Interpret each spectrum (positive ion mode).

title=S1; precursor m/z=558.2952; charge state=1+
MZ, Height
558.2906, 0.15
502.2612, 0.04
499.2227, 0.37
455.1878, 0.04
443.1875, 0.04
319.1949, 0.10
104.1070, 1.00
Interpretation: Probably LPC 18:2, C26H50NO7P, as [M+K]+. This ion alone may not settle the call. (p = 0.74). Retention time: 6.9 min.
Fragment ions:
104.1070 C5H14NO+
499.2227 C23H41KO7P+ loss of C3H9N
558.2906 precursor

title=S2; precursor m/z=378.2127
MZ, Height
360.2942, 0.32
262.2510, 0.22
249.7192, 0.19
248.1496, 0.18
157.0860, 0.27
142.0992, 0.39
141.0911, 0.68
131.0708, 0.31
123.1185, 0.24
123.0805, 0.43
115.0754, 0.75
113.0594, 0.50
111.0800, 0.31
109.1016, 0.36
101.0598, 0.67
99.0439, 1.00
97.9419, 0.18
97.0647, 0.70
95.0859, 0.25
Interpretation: Ion formula probably C17H32NO8+. A better scan would help confirm this. (p = 0.73). Retention time: 7.0 min.
Fragment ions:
95.0859 C7H11+
97.0647 C6H9O+
99.0439 C5H7O2+
101.0598 C5H9O2+
109.1016 C8H13+
111.0800 C7H11O+
113.0594 C6H9O2+
115.0754 C6H11O2+
123.0805 C8H11O+
131.0708 C6H11O3+
141.0911 C8H13O2+
157.0860 C8H13O3+
248.1496 C11H22NO5+

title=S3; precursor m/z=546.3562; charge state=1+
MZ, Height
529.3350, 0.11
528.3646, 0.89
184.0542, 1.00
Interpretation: The ion is C28H53NO7P+. A better scan would help confirm this. Some main peaks are unassigned, so the spectrum may be mixed. Retention time: 7.1 min.

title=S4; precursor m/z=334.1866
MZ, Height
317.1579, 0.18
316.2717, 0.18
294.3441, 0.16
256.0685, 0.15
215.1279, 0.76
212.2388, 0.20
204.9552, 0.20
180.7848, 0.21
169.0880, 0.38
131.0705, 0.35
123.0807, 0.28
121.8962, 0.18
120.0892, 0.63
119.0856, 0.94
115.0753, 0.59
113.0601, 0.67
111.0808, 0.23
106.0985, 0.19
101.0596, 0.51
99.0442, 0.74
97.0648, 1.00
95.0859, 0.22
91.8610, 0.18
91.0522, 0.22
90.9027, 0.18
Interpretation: The ion is C15H28NO7+. A better scan would help confirm this. (p = 0.95). Retention time: 7.1 min.
Fragment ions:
95.0859 C7H11+
97.0648 C6H9O+
99.0442 C5H7O2+
101.0596 C5H9O2+
111.0808 C7H11O+
113.0601 C6H9O2+
115.0753 C6H11O2+
119.0856 C9H11+
123.0807 C8H11O+
131.0705 C6H11O3+
169.0880 C12H11N+•
215.1279 C11H19O4+

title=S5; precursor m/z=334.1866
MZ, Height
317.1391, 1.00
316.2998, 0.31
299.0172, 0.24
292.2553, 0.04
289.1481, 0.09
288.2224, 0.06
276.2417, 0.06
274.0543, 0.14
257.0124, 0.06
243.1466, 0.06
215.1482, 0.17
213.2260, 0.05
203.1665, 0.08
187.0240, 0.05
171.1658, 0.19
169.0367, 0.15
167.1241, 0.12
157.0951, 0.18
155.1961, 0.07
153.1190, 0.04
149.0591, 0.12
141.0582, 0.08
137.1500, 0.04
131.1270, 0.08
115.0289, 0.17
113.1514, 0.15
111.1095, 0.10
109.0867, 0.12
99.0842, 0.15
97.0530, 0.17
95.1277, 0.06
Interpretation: The ion is C15H28NO7+. A better scan would help confirm this. Retention time: 7.1 min.

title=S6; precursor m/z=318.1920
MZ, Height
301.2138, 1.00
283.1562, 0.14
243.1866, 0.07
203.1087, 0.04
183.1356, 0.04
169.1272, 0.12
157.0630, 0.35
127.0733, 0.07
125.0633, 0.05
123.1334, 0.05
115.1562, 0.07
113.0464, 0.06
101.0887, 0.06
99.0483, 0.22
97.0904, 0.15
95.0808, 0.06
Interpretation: The ion is C15H28NO6+. A better scan would help confirm this. Some main peaks are unassigned, so the spectrum may be mixed. Retention time: 7.1 min.

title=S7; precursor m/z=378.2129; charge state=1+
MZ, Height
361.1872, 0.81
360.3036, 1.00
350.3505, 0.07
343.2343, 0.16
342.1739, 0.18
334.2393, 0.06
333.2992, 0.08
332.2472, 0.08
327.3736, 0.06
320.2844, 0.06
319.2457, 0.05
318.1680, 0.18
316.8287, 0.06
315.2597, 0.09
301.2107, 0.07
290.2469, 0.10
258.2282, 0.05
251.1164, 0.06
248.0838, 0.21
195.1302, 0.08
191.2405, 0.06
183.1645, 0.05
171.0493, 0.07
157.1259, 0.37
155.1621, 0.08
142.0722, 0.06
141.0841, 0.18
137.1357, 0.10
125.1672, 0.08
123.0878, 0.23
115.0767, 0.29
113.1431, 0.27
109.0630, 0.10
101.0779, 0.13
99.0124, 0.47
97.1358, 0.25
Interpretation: Ion formula probably C17H32NO8+. A better scan would help confirm this. Retention time: 7.1 min.

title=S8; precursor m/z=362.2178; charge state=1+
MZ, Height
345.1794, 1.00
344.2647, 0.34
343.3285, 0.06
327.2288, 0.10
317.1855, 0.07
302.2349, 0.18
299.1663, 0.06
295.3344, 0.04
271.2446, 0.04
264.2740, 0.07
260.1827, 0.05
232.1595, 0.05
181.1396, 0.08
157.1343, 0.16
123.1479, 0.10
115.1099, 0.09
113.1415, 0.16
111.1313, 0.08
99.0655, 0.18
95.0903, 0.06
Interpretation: The ion is C17H32NO7+. A better scan would help confirm this. Retention time: 7.1 min.

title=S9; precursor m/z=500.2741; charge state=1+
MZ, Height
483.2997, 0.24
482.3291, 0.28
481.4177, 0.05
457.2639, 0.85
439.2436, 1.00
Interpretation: The ion is C23H44NNaO7P+. A better scan would help confirm this. Retention time: 7.2 min.

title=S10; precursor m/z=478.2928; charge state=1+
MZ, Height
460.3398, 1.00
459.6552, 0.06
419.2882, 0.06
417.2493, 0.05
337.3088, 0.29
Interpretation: The ion is C23H45NO7P+. A better scan would help confirm this. Some main peaks are unassigned, so the spectrum may be mixed. Retention time: 7.2 min.

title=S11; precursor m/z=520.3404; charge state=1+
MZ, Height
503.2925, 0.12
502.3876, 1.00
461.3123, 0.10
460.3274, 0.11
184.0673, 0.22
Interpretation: Ion formula probably C26H51NO7P+. A better scan would help confirm this. Some main peaks are unassigned, so the spectrum may be mixed. Retention time: 7.2 min.

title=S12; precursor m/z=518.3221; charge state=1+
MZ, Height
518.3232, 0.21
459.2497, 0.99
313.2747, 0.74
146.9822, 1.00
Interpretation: A weak lead: LPC 16:0, C24H50NO7P, [M+Na]+. (p = 0.64). Retention time: 7.2 min.
Fragment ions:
146.9822 C2H5NaO4P+
313.2747 C19H37O3+
459.2497 C21H41NaO7P+ loss of C3H9N
518.3232 precursor

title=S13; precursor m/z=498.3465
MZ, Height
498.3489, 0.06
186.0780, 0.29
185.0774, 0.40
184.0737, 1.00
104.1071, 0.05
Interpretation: The ion is C24H51NO7P+. Likely class: Glycerophospholipids. What was isolated is the M+2 isotope of that ion. (p = 0.92). Retention time: 7.3 min.

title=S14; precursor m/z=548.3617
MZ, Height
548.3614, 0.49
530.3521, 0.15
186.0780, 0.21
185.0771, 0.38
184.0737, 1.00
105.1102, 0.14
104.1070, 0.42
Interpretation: A weak lead: LPC 20:3, C28H52NO7P, [M+H]+. What was isolated is the M+2 isotope of that ion. (p = 0.55). Retention time: 7.3 min.

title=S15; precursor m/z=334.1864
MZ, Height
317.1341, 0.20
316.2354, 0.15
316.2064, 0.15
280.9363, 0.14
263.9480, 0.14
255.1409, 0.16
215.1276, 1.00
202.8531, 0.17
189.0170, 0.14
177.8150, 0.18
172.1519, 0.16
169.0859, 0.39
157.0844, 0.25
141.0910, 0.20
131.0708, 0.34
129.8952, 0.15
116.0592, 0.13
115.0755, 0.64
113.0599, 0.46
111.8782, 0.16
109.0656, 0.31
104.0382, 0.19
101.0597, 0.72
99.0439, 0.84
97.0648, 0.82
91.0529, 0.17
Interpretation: Ion C15H28NO7+, likely [M+NH4]+ of C15H24O7; structure open. A better scan would help confirm this. (p = 0.75). Retention time: 7.4 min.
Fragment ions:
97.0648 C6H9O+
99.0439 C5H7O2+
101.0597 C5H9O2+
109.0656 C7H9O+
113.0599 C6H9O2+
115.0755 C6H11O2+
131.0708 C6H11O3+
141.0910 C8H13O2+
169.0859 C9H13O3+
215.1276 C11H19O4+

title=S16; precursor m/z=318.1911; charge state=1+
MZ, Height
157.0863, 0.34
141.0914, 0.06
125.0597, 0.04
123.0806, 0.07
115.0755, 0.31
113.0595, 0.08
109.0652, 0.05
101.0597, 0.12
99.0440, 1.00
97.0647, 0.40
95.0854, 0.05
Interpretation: Ion C15H28NO6+, likely [M+NH4]+ of C15H24O6; structure open. (p = 0.88). Retention time: 7.4 min.
Structure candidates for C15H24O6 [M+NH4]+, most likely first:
0.11 CC=COC1C(C2COC(C)(C)O2)OC2OC(C)(C)OC21
0.89 something else
Fragment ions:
95.0854 C7H11+
97.0647 C6H9O+
99.0440 C5H7O2+
101.0597 C5H9O2+
109.0652 C7H9O+
113.0595 C6H9O2+
115.0755 C6H11O2+
123.0806 C8H11O+
125.0597 C7H9O2+
141.0914 C8H13O2+
157.0863 C8H13O3+

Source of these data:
MS platform: LTQ Velos ETD
Method: LC-MS/MS lipidomics positive mode
Run type: pooled QC
Data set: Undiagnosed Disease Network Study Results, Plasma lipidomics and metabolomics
